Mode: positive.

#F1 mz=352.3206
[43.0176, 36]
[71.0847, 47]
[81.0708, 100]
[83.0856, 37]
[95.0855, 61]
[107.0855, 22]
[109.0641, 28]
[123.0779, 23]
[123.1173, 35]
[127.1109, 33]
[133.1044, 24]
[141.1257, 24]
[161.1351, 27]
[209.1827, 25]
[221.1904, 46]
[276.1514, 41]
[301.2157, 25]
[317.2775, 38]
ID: Best ion formula, uncertain: C22H42NO2+. It comes off at 1289 s.

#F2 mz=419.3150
[43.0190, 7]
[43.0548, 33] (C3H7+)
[44.0578, 8]
[57.0703, 100] (C4H9+)
[59.0597, 5]
[65.0383, 6] (C5H5+)
[71.0857, 81] (C5H11+)
[85.1008, 53] (C6H13+)
[99.0451, 6]
[100.0871, 7]
[127.1495, 15]
[135.1184, 9]
[148.0444, 6]
[149.0225, 86] (C8H5O3+)
[419.3160, 13] (precursor)
ID: Ion C26H43O4+, likely [M+H]+ of C26H42O4; structure open. Likely class: Benzene and substituted derivatives. It comes off at 1267 s.
Chance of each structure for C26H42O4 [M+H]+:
Diisononyl phthalate, CC(C)CCCCCCOC(=O)c1ccccc1C(=O)OCCCCCCC(C)C: 0.30
Bis(3,5,5-trimethylhexyl) phthalate, CC(CCOC(=O)c1ccccc1C(=O)OCCC(C)CC(C)(C)C)CC(C)(C)C: 0.05
bis(2,4-dimethylheptyl) benzene-1,2-dicarboxylate, CCCC(C)CC(C)COC(=O)c1ccccc1C(=O)OCC(C)CC(C)CCC: 0.03
other: 0.62

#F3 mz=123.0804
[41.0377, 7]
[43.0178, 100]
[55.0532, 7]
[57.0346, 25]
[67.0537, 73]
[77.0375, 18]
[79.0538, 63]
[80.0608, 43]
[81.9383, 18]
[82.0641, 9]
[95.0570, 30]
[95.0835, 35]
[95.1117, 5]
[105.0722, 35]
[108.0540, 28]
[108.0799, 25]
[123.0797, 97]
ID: Mass differences fit C2H6O to 77.0375. Ranked ion formulas (unconfirmed): C8H11O+, score 0.57. The first would be C8H10O as [M+H]+. If C8H11O+: fragments: 79.0538 C6H7+, 67.0537 C5H7+, 55.0532 C4H7+, 43.0178 C2H3O+, 41.0377 C3H5+. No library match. It comes off at 1177 s.

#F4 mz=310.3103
[55.0543, 69] (C4H7+)
[57.0700, 97] (C4H9+)
[67.0539, 17] (C5H7+)
[69.0708, 18] (C5H9+)
[83.0849, 33] (C6H11+)
[95.0855, 37] (C7H11+)
[97.1010, 100] (C7H13+)
[100.0758, 47] (C5H10NO+)
[107.0832, 19]
[111.1170, 44] (C8H15+)
[125.0926, 23]
[135.1162, 37] (C10H15+)
[139.1086, 25]
[170.1517, 22]
[198.1849, 18] (C12H24NO+)
[254.2492, 23]
[292.1387, 16]
[293.2832, 36] (C20H37O+ (NH3 lost))
ID: A weak lead: FA 20:1 amide, C20H39NO, [M+H]+. It comes off at 1252 s.

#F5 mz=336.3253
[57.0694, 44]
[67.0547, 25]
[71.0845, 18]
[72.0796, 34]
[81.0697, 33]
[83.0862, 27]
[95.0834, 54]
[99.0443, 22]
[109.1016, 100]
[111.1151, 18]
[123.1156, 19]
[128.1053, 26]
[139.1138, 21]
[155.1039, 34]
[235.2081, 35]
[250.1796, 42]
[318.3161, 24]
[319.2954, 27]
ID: Ion formula C22H42NO+; adduct and structure open. It comes off at 1206 s.

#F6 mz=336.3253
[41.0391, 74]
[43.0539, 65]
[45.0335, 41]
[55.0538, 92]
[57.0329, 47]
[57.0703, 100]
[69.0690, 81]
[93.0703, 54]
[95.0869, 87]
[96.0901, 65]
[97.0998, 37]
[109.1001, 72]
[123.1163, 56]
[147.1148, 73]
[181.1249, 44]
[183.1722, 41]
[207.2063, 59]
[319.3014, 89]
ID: Fragments with one fitting formula: 123.1163 C9H15+, 93.0703 C7H9+, 69.0690 C5H9+, 57.0703 C4H9+, 57.0329 C3H5O+, 55.0538 C4H7+, 45.0335 C2H5O+, 43.0539 C3H7+, 41.0391 C3H5+. No confident formula. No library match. It comes off at 1230 s.

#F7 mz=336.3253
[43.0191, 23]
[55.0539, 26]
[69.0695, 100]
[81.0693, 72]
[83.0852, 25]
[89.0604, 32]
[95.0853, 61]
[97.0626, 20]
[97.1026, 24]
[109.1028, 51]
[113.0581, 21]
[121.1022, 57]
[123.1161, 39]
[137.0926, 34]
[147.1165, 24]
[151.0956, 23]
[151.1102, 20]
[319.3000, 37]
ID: Ion formula C22H42NO+; adduct and structure open. It comes off at 1314 s.

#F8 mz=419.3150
[43.0173, 17] (C2H3O+)
[43.0546, 16] (C3H7+)
[45.0442, 37]
[57.0697, 39] (C4H9+)
[71.0857, 100] (C5H11+)
[85.1005, 31] (C6H13+)
[86.1026, 8]
[108.0455, 5]
[123.0422, 13]
[149.0237, 56] (C8H5O3+)
[150.0268, 6]
[155.0664, 7]
[179.1056, 6]
[253.1398, 11]
[345.1460, 5]
[388.2571, 10]
[402.2150, 7]
[419.3131, 5] (precursor)
ID: Tentatively Diisononyl phthalate, CC(C)CCCCCCOC(=O)c1ccccc1C(=O)OCCCCCCC(C)C or a related isomer (C26H42O4, [M+H]+). Likely class: Benzene and substituted derivatives. A better scan would help confirm this. It comes off at 1198 s.
Chance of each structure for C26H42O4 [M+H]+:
Diisononyl phthalate, CC(C)CCCCCCOC(=O)c1ccccc1C(=O)OCCCCCCC(C)C: 0.54
Bis(3,5,5-trimethylhexyl) phthalate, CC(CCOC(=O)c1ccccc1C(=O)OCCC(C)CC(C)(C)C)CC(C)(C)C: 0.05
bis(2,4-dimethylheptyl) benzene-1,2-dicarboxylate, CCCC(C)CC(C)COC(=O)c1ccccc1C(=O)OCC(C)CC(C)CCC: 0.03
other: 0.38

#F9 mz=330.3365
[45.0441, 8]
[46.0644, 4] (C2H8N+)
[57.0335, 6] (C3H5O+)
[57.0692, 10] (C4H9+)
[69.0706, 11] (C5H9+)
[88.0758, 18] (C4H10NO+)
[108.0429, 21]
[109.1004, 19] (C8H13+)
[137.1009, 5]
[150.0886, 8]
[152.1047, 3]
[253.1695, 4]
[268.1595, 7]
[270.2129, 5]
[310.0682, 5]
[312.3264, 14] (C20H42NO+ (H2O lost))
[313.0430, 4]
[330.3353, 100] (precursor)
ID: Best ion formula, uncertain: C20H44NO2+. It comes off at 1211 s.
Chance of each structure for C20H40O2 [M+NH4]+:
eicosanoate, CCCCCCCCCCCCCCCCCCCC(=O)O: 0.30
other: 0.70

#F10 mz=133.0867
[45.0344, 100] (C2H5O+ (C4H8O2 lost))
[91.0549, 30]
[105.0682, 20]
[116.0494, 7]
ID: Ion C6H13O3+, likely [M+H]+ of C6H12O3; structure open. It comes off at 1292 s.
Chance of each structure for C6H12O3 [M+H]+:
Paraldehyde, CC1OC(C)OC(C)O1: 0.36
other: 0.64

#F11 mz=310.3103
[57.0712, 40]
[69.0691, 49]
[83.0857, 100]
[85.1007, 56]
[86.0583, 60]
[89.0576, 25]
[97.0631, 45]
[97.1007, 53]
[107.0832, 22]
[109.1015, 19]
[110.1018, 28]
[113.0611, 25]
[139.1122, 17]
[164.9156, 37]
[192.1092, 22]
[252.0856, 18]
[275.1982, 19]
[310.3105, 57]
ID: Ion formula C20H40NO+; adduct and structure open. It comes off at 1184 s.

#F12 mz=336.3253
[43.0550, 100] (C3H7+)
[45.0337, 25] (C2H5O+)
[57.0695, 31] (C4H9+)
[69.0696, 64] (C5H9+)
[81.0726, 60]
[83.0860, 81] (C6H11+)
[85.0656, 50] (C5H9O+)
[93.0683, 46]
[95.0847, 59] (C7H11+)
[97.0998, 70]
[101.0573, 31]
[109.0643, 26] (C7H9O+)
[111.0787, 45]
[119.0849, 69] (C9H11+)
[123.0778, 26]
[123.1167, 38] (C9H15+)
[125.0961, 54] (C8H13O+)
[151.1449, 26]
ID: Best ion formula, uncertain: C22H42NO+. It comes off at 1264 s.

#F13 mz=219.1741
[43.0194, 20]
[57.0486, 14]
[57.0695, 99] (C4H9+)
[91.0558, 11]
[95.0856, 31] (C7H11+)
[97.1002, 42] (C7H13+)
[131.0846, 41] (C10H11+ (C5H12O lost))
[132.0582, 38]
[135.1177, 12] (C10H15+ (C5H8O lost))
[137.8353, 15]
[159.1119, 12]
[203.1389, 8]
[219.1755, 100] (precursor)
ID: Best ion formula, uncertain: C15H23O+. It comes off at 1191 s.

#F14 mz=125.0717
[42.0343, 55] (C2H4N+ (C4H5NO lost))
[44.0141, 26]
[53.0390, 7] (C4H5+ (C2H4N2O lost))
[55.0552, 8] (C4H7+ (C2H2N2O lost))
[58.0641, 7]
[84.0447, 100] (C4H6NO+ (C2H3N lost))
[105.0700, 6]
[107.0621, 10]
[108.0431, 7]
[125.0708, 22] (precursor)
ID: Best ion formula, uncertain: C6H9N2O+. A better scan would help confirm this. It comes off at 1223 s.

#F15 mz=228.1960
[43.0185, 15] (C2H3O+)
[44.0498, 19] (C2H6N+)
[45.0322, 17]
[55.0545, 27] (C4H7+)
[60.0802, 14] (C3H10N+)
[67.0543, 100] (C5H7+)
[69.0708, 26] (C5H9+)
[81.0694, 37] (C6H9+)
[82.0647, 18] (C5H8N+)
[83.0859, 43] (C6H11+)
[84.0809, 15] (C5H10N+)
[93.0705, 15] (C7H9+)
[95.0856, 25] (C7H11+)
[102.0904, 14] (C5H12NO+)
[109.1012, 51] (C8H13+)
[111.0786, 17]
[119.0866, 13]
[210.1459, 19]
ID: Ion C13H26NO2+, likely [M+H]+ of C13H25NO2; structure open. It comes off at 1188 s.

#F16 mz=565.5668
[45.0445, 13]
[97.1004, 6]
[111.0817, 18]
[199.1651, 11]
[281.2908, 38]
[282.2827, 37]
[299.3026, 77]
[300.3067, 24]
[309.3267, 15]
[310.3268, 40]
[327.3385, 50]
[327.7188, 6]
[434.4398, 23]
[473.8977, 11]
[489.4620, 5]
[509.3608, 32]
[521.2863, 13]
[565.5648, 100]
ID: Best ion formula, uncertain: C36H73N2O2+. Much of the strong signal is not assigned to this ion. It comes off at 1156 s.

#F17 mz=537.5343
[95.0844, 8]
[147.0609, 9]
[223.0578, 6]
[264.2665, 5]
[281.0514, 16]
[281.2964, 18] (C18H37N2+)
[282.2838, 45]
[299.3048, 100] (C18H39N2O+)
[343.0183, 5]
[384.8459, 8]
[416.0276, 7]
[417.0401, 5]
[459.7363, 6]
[469.9294, 7]
[505.0989, 8]
[519.5289, 18]
[537.5335, 83] (precursor)
ID: Ion C34H69N2O2+, likely [M+H]+ of C34H68N2O2; structure open. A better scan would help confirm this. It comes off at 1145 s.
Chance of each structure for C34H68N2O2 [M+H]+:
N-[2-(hexadecanoylamino)ethyl]hexadecanamide, CCCCCCCCCCCCCCCC(=O)NCCNC(=O)CCCCCCCCCCCCCCC: 0.29
2-hexyl-N-[2-(2-hexyldecanoylamino)ethyl]decanamide, CCCCCCCCC(CCCCCC)C(=O)NCCNC(=O)C(CCCCCC)CCCCCCCC: 0.05
other: 0.66

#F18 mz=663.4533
[45.0449, 8]
[95.0824, 4]
[208.8902, 10]
[240.0376, 3]
[345.8628, 7]
[439.2038, 4] (C26H32O4P+)
[495.2627, 30]
[551.3257, 60] (C34H48O4P+)
[552.3323, 9]
[552.5212, 4]
[607.3903, 85] (C38H56O4P+ (C4H8 lost))
[608.3964, 35]
[663.4496, 100] (precursor)
ID: Best ion formula, uncertain: C42H64O4P+. This spectrum alone may not be enough to confirm it. It comes off at 1139 s.

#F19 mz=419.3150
[45.0455, 8]
[57.0695, 56] (C4H9+)
[71.0854, 66] (C5H11+)
[79.0540, 12] (C6H7+)
[85.1014, 100] (C6H13+)
[86.1056, 5]
[123.0770, 10]
[135.0753, 6]
[149.0226, 94] (C8H5O3+)
[151.0732, 5]
[163.1110, 5] (C11H15O+)
[197.0783, 6]
[221.1416, 7]
[345.1364, 6]
[419.3210, 7]
ID: Ion C26H43O4+, likely [M+H]+ of C26H42O4; structure open. Likely class: Benzene and substituted derivatives. It comes off at 1234 s.
Chance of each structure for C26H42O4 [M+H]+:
Diisononyl phthalate, CC(C)CCCCCCOC(=O)c1ccccc1C(=O)OCCCCCCC(C)C: 0.30
Bis(3,5,5-trimethylhexyl) phthalate, CC(CCOC(=O)c1ccccc1C(=O)OCCC(C)CC(C)(C)C)CC(C)(C)C: 0.05
bis(2,4-dimethylheptyl) benzene-1,2-dicarboxylate, CCCC(C)CC(C)COC(=O)c1ccccc1C(=O)OCC(C)CC(C)CCC: 0.03
other: 0.62

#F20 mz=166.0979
[83.0592, 20]
[120.0806, 12]
[121.0767, 7] (C7H9N2+ (CH3NO lost))
[123.0772, 33]
[124.0503, 15] (C5H6N3O+ (C3H6 lost))
[124.0867, 100] (C6H10N3+ (C2H2O lost))
[148.0730, 22]
[148.1127, 12]
ID: Best ion formula, uncertain: C8H12N3O+. It comes off at 1285 s.

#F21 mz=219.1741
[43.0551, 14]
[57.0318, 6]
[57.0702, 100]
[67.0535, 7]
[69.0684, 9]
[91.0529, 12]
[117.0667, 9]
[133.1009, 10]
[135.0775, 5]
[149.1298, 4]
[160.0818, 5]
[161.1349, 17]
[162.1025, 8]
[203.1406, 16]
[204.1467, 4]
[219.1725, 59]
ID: Fragments with one fitting formula: 133.1009 C10H13+, 67.0535 C5H7+, 57.0702 C4H9+. Ranked ion formulas (unconfirmed): C15H23O+, score 0.22. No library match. It comes off at 1226 s.

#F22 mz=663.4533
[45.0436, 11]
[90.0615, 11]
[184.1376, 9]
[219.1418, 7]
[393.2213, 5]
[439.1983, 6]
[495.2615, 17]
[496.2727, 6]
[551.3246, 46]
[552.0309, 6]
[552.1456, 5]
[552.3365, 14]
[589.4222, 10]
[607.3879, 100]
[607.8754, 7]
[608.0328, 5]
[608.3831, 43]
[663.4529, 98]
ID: Tentatively Tris(2,4-di-tert-butylphenyl)phosphate, CC(C)(C)c1ccc(OP(=O)(Oc2ccc(C(C)(C)C)cc2C(C)(C)C)Oc2ccc(C(C)(C)C)cc2C(C)(C)C)c(C(C)(C)C)c1 or a related isomer (C42H63O4P, [M+H]+). It comes off at 1277 s.

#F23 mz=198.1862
[43.0550, 66] (C3H7+)
[55.0543, 100] (C4H7+)
[67.0547, 28] (C5H7+)
[69.0685, 42]
[79.0513, 41]
[83.0863, 88] (C6H11+)
[85.0621, 14]
[95.0830, 52]
[97.0628, 17]
[142.0234, 13]
[156.1752, 51] (C10H22N+ (C2H2O lost))
ID: Ion C12H24NO+, likely [M+H]+ of C12H23NO; structure open. It comes off at 1279 s.
Chance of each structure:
Azacyclotridecan-2-one, O=C1CCCCCCCCCCCN1 as [M+H]+: 0.09
12-Aminododecanoic acid, NCCCCCCCCCCCC(=O)O as [M+H-H2O]+: 0.04
other: 0.87

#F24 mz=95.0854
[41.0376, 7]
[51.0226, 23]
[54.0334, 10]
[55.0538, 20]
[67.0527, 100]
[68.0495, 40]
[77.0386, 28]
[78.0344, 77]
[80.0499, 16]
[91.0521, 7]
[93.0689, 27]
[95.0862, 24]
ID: Best ion formula, uncertain: C7H11+. May be an in-source fragment. Much of the strong signal is not assigned to this ion. It comes off at 1229 s.

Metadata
Organism or sample type: Homo sapiens
Instrument: 6545 Q-TOF LC/MS
Dose: 2 uL injection
Dataset: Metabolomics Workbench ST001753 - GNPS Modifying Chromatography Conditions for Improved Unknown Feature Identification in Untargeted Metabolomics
